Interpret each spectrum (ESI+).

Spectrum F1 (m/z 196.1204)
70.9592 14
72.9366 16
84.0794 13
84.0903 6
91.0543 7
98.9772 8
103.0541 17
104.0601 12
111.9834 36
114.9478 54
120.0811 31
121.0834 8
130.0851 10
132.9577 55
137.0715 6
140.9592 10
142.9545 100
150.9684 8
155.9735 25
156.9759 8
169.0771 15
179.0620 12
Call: Low-mass fragments fit 137.0715 C7H9N2O+, 120.0811 C8H10N+. Often a marker: 120.0811 (phenylalanine immonium); isomers are possible. No formula scored well. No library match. tR 135 s.

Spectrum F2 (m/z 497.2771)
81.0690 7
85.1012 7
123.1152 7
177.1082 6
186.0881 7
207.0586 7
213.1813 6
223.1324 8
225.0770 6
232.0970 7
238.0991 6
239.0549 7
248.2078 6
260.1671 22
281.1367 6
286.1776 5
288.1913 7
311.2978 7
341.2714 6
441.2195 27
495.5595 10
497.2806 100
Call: Best ion formula, uncertain: C24H41N4O5S+. This scan alone may not settle the call. (p = 0.60). tR 571 s.
Peak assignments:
  m/z 81.0690 C6H9+
  m/z 85.1012 C6H13+
  m/z 186.0881 C7H12N3O3+
  m/z 207.0586 C10H11N2OS+
  m/z 223.1324 C13H19O3+
  m/z 225.0770 C12H9N4O+
  m/z 232.0970 C13H14NO3+
  m/z 260.1671 C13H26NO2S+
  m/z 281.1367 C13H19N3O4+•
  m/z 288.1913 C13H26N3O4+
  m/z 497.2806 precursor
Chance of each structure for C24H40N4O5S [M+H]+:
  Cc1c(C)c(S(=O)(=O)NC(N)=NCCCC(N)C(=O)OC(C)(C)C)c(C)c2c1OC(C)(C)CC2, p=30%
  something else, p=70%

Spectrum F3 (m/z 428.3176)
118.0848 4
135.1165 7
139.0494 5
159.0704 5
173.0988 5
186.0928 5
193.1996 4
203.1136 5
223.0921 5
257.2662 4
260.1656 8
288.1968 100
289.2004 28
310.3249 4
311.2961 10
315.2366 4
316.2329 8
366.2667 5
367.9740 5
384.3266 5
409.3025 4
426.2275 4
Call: Low-mass fragments fit 135.1165 C10H15+. Tentative formulas, best first: C27H42NO3+ 0.09. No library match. tR 582 s.

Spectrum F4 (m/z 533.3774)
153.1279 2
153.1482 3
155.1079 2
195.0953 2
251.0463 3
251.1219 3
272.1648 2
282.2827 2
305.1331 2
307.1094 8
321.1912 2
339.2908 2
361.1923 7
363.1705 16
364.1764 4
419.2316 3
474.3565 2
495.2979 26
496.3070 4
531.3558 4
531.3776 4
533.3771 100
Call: Low-mass fragments fit 153.1279 C10H17O+. No formula scored well. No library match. tR 590 s.

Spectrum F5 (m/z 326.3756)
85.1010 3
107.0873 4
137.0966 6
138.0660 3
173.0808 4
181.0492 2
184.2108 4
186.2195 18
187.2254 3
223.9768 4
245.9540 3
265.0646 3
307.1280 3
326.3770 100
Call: Low-mass fragments fit 85.1010 C6H13+. No formula scored well. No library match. tR 667 s.

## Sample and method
Source: Pseudomonas aeruginosa
MS platform: impact
Study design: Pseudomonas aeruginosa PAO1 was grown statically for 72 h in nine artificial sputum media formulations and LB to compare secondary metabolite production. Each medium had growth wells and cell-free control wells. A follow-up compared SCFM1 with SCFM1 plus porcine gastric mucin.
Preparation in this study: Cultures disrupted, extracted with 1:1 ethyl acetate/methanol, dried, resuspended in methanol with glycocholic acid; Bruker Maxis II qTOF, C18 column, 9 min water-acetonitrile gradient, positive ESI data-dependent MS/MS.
Sample: strain: PAO1; time: 72 h; porcine gastric mucin % w/v: 0.5; setting: static 24-well plate, 37 C; medium: Winstanley artificial sputum medium
Dataset: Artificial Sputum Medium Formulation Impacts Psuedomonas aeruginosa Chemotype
Tags: artificial sputum medium, ASM, Biofilm
